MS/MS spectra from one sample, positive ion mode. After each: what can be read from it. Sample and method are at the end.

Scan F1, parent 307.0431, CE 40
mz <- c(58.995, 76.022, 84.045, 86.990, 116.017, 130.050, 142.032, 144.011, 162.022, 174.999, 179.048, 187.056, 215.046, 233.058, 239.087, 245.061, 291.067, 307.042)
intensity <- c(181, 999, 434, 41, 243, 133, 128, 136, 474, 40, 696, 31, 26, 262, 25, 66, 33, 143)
Ion formula C10H12KN4O5+; adduct and structure open. This ion alone may not settle the call. Some main peaks are unassigned, so the spectrum may be mixed. Eluted at 53 s.

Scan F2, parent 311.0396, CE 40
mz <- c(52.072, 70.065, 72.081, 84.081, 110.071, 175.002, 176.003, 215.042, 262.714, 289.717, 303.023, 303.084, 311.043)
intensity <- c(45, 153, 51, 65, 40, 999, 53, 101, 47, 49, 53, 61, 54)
label <- c(NA, NA, NA, NA, NA, "C5H4KN4O+", NA, NA, NA, NA, NA, NA, "precursor")
Best ion formula, uncertain: C10H8KN8O2+. This ion alone may not settle the call. Eluted at 53 s.

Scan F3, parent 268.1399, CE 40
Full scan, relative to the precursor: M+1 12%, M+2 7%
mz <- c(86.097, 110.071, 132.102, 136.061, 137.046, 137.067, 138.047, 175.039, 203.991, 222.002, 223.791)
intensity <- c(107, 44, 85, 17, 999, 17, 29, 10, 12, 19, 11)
label <- c("C5H12N+", "C5H8N3+", "C6H14NO2+", NA, "C5H5N4O+", NA, NA, NA, NA, NA, NA)
Likely formula C11H17N5O3 ([M+H]+, ion C11H18N5O3+). Likely class: Carboxylic acids and derivatives. A better scan would help confirm this. Eluted at 53 s.

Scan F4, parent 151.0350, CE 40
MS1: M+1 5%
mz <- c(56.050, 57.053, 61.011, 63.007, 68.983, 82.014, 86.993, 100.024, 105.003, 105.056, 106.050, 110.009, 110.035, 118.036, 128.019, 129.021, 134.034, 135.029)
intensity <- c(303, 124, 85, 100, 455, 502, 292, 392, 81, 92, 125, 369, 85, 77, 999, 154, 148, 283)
Unknown. Eluted at 53 s.

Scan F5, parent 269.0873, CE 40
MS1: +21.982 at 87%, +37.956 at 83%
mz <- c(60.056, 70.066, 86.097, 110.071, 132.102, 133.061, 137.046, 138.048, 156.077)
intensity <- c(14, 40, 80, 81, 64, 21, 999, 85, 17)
label <- c(NA, "C4H8N+", NA, "C5H8N3+", NA, NA, "C5H5N4O+ (piece *n1cnc2c(=O)nc[nH]c21)", NA, NA)
[M+H]+ of C10H12N4O5, probably Inosine, O=c1nc[nH]c2c1ncn2C1OC(CO)C(O)C1O. Likely class: Purine nucleosides. Eluted at 53 s.
Possible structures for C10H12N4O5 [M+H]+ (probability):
- Inosine, O=c1nc[nH]c2c1ncn2C1OC(CO)C(O)C1O 0.87
- other 0.13

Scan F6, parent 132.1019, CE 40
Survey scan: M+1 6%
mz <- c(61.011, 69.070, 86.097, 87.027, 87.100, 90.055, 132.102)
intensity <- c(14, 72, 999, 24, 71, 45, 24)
label <- c(NA, "C5H9+ (CH5NO2 lost)", "C5H12N+ (CH2O2 lost)", NA, NA, "C3H8NO2+ (C3H6 lost)", "precursor")
[M+H]+ of C6H13NO2; a weak lead is Leucine, CC(C)CC(N)C(=O)O or something close to it. Likely class: Carboxylic acids and derivatives. Eluted at 53 s.
Possible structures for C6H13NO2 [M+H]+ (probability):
- Leucine, CC(C)CC(N)C(=O)O 0.55
- Isoleucine, CCC(C)C(N)C(=O)O 0.06
- other 0.39

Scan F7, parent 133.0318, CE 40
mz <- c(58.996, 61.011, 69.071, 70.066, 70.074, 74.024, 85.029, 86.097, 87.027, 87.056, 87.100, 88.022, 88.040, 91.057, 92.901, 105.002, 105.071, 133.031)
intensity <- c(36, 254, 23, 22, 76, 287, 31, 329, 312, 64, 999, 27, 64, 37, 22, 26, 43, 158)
Losses from the precursor: CH2O2 to 87.027. By mass alone: 87.056 C3H7N2O+. The spectrum may be mixed. Eluted at 53 s.

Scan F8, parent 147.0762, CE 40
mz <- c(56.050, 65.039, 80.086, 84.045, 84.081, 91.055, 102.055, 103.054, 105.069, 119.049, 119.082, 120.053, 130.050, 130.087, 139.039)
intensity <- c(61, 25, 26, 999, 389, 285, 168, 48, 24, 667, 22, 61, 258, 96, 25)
label <- c("C3H6N+ (C2H5NO3 lost)", NA, NA, "C4H6NO+ (CH5NO2 lost)", NA, NA, "C4H8NO2+ (CH3NO lost)", NA, NA, NA, NA, NA, "C5H8NO3+ (NH3 lost)", NA, NA)
[M+H]+ of C5H10N2O3, probably Glutamine, NC(=O)CCC(N)C(=O)O. Likely class: Carboxylic acids and derivatives. The spectrum may be mixed. Eluted at 53 s.
Possible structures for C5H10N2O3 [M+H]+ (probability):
- Glutamine, NC(=O)CCC(N)C(=O)O 0.80
- other 0.20

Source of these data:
Sample origin: Homo sapiens
Instrument: Thermo Q Exactive HF-X Orbitrap
Strain: SNU-668 Erastin-resistant
Genotype: ESRP1 knockdown (shRNA)
Material: gastric cancer cells
Method: positive ion mode
Sample: sample source: siESRP1_3; chromatography: Reversed phase; ACQUITY UPLC HSS T3 (100 x 2.1 mm, 1.8 µm)
Dataset: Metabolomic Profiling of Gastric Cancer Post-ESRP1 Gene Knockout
